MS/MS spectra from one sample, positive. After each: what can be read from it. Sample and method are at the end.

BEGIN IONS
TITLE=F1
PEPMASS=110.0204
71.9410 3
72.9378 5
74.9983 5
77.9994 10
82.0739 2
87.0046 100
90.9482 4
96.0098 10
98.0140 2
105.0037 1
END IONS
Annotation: Reads as magnesium adduct ion (MgC2H4N3O+). tR 8.9 min.

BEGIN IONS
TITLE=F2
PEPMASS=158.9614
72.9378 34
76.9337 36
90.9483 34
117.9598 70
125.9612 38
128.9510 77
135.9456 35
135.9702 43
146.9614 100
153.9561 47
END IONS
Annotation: Reads as inorganic or metal-containing ion. tR 8.9 min.

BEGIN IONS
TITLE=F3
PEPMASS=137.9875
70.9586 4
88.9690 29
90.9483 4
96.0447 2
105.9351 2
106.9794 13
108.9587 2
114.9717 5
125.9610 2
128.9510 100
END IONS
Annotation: Reads as inorganic or metal-containing ion. tR 8.9 min.

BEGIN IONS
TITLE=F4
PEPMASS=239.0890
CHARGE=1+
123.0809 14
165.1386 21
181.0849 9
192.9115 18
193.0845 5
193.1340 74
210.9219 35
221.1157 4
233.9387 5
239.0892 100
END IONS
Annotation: The ion is C10H16NaO5+. This ion alone may not settle the call. Much of the strong signal is not assigned to this ion. tR 8.9 min.

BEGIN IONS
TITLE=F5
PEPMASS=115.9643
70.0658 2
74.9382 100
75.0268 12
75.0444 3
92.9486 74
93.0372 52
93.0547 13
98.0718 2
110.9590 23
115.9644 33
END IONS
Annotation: Reads as inorganic or metal-containing ion. tR 9.0 min.

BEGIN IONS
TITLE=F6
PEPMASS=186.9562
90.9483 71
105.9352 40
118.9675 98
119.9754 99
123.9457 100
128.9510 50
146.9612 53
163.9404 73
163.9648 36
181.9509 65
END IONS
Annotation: Reads as inorganic or metal-containing ion. tR 9.0 min.

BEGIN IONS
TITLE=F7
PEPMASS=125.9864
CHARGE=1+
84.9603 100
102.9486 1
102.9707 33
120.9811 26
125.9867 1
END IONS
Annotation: Reads as calcium adduct ion (CaC3H4NO2+). tR 9.0 min.

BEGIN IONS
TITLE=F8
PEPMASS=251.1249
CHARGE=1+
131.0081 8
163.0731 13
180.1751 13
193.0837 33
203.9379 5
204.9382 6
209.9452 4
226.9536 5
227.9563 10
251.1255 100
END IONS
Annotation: Tentative composition C12H20NaO4+. tR 9.0 min.

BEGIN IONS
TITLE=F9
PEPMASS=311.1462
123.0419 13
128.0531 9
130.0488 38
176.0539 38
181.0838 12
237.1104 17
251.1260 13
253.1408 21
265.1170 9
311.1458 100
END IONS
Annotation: Precursor loses C2H4O2 to 251.1260. Formula: undetermined. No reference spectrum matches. tR 9.0 min.

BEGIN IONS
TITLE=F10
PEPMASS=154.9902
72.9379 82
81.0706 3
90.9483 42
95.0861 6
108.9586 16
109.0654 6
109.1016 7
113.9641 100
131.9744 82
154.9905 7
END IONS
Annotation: Reads as inorganic or metal-containing ion. tR 9.0 min.

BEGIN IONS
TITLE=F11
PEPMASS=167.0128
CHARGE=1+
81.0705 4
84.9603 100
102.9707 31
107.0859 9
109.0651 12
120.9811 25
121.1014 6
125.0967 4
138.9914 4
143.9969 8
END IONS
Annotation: Reads as inorganic or metal-containing ion. tR 9.1 min.

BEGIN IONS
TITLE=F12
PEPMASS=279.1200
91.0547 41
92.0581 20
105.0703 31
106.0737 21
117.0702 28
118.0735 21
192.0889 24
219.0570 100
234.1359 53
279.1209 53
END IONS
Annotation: Formula: undetermined. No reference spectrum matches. tR 9.1 min.

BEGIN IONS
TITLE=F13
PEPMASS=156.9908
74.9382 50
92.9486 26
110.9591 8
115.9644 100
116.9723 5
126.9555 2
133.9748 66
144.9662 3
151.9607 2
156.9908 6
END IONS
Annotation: Reads as inorganic or metal-containing ion. tR 9.1 min.

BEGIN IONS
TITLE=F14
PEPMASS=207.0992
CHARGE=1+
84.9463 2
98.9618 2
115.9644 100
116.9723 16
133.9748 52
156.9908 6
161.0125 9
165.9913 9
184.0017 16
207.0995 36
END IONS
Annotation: Tentative composition C10H16NaO3+. This scan alone may not settle the call. Much of the strong signal is not assigned to this ion. tR 9.1 min.

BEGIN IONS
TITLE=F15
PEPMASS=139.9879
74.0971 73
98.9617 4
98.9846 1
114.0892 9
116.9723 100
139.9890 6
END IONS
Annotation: Reads as inorganic or metal-containing ion. tR 9.1 min.

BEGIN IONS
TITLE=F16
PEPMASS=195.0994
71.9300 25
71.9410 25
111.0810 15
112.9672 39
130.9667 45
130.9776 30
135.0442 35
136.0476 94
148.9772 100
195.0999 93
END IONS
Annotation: Tentative composition C9H16NaO3+. This ion alone may not settle the call. Much of the strong signal is not assigned to this ion. tR 9.2 min.

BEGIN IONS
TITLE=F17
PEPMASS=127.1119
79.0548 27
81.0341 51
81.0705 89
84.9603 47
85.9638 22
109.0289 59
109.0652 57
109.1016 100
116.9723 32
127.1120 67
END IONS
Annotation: C8H15O+; most likely C8H14O as [M+H]+. No structure assigned. tR 9.2 min.

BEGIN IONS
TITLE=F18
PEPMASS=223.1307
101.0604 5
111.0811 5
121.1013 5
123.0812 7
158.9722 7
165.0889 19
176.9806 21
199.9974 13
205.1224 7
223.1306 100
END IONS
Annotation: Formula: undetermined. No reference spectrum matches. tR 9.2 min.

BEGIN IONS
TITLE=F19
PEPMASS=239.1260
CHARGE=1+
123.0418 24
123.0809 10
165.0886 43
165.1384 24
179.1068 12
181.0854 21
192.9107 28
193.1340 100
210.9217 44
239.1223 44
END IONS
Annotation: Tentative composition C11H20NaO4+. This scan alone may not settle the call. tR 9.2 min.

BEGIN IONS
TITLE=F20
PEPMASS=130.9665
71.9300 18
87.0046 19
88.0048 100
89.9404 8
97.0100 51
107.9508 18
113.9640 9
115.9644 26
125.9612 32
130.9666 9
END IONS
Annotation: Reads as iron adduct ion (FeC2H5NO2+). This scan alone may not settle the call. tR 9.2 min.

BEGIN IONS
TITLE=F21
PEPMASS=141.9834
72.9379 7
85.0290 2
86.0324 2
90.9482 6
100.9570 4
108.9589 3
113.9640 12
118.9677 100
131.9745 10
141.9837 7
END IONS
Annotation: Reads as inorganic or metal-containing ion. tR 9.2 min.

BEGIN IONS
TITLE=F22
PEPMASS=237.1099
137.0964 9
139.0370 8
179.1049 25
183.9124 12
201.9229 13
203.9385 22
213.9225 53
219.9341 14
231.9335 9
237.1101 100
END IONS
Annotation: Tentative composition C11H18NaO4+. This scan alone may not settle the call. tR 9.3 min.

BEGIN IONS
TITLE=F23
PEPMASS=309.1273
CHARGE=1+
91.0548 20 C7H7+ benzyl/tropylium
100.0398 24 C4H6NO2+
128.0531 95 C6H10NS+
136.0758 17 C8H10NO+ (piece *NC(=O)Cc1ccccc1)
146.0635 10 C6H12NOS+
174.0585 100 C7H12NO2S+ (piece *CC1NC(C(=O)O)C(C)(C)S1)
177.1027 12 C10H13N2O+
249.1098 6
263.1221 19 C14H19N2OS+ (loss of CH2O2)
309.1275 91 C15H21N2O3S+ (precursor)
END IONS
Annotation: [M+H]+ of C15H20N2O3S, probably benzylpenilloic acid, CC1(C)SC(CNC(=O)Cc2ccccc2)NC1C(=O)O. Likely class: Carboxylic acids and derivatives. tR 9.3 min.
Chance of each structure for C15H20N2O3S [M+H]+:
0.78 benzylpenilloic acid, CC1(C)SC(CNC(=O)Cc2ccccc2)NC1C(=O)O
0.22 other

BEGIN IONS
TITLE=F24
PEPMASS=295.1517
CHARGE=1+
123.0419 33 C5H8NaO2+
137.0577 4 C6H10NaO2+
155.1072 4 C9H15O2+
177.0890 4 C9H14NaO2+
179.0681 4 C8H12NaO3+
181.0836 20 C8H14NaO3+
195.0998 3 C9H16NaO3+
235.1306 65 C12H20NaO3+ (loss of C2H4O2)
237.1100 13 C11H18NaO4+ (loss of C3H6O)
295.1517 100 C14H24NaO5+ (precursor)
END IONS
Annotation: C14H24NaO5+; most likely C14H24O5 as [M+Na]+. No structure assigned. tR 9.3 min.

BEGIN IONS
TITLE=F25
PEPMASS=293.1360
95.0499 2 C6H7O+
123.0420 8 C5H8NaO2+
193.0842 6 C9H14NaO3+
222.2213 5
229.0735 2
233.1144 3
235.0946 12 C11H16NaO4+ (loss of C3H6O)
275.1281 2
275.1603 2
293.1358 100 C14H22NaO5+ (precursor)
END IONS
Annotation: Tentative composition C14H22NaO5+. tR 9.3 min.

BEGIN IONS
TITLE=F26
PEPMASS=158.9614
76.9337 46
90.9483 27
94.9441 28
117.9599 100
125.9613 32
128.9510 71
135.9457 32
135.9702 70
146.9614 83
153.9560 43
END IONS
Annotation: Reads as inorganic or metal-containing ion. tR 9.3 min.

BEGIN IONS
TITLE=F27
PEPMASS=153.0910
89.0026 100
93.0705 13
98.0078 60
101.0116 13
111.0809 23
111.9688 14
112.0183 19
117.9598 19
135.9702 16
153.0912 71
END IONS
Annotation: The ion is C9H13O2+. This scan alone may not settle the call. Much of the strong signal is not assigned to this ion. tR 9.3 min.

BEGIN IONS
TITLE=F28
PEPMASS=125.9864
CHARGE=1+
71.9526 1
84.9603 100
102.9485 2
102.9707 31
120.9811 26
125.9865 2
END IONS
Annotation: Reads as calcium adduct ion (CaC3H4NO2+). tR 9.4 min.

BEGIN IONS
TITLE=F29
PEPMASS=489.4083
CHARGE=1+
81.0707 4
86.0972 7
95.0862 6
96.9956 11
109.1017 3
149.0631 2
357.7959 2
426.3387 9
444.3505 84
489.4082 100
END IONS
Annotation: Formula: undetermined. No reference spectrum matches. tR 9.4 min.

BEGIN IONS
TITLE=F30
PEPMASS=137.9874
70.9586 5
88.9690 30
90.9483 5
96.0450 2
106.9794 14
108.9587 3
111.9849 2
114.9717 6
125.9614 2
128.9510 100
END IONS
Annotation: Reads as inorganic or metal-containing ion. tR 9.4 min.

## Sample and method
Instrument: Q Exactive
Run type: blank
Data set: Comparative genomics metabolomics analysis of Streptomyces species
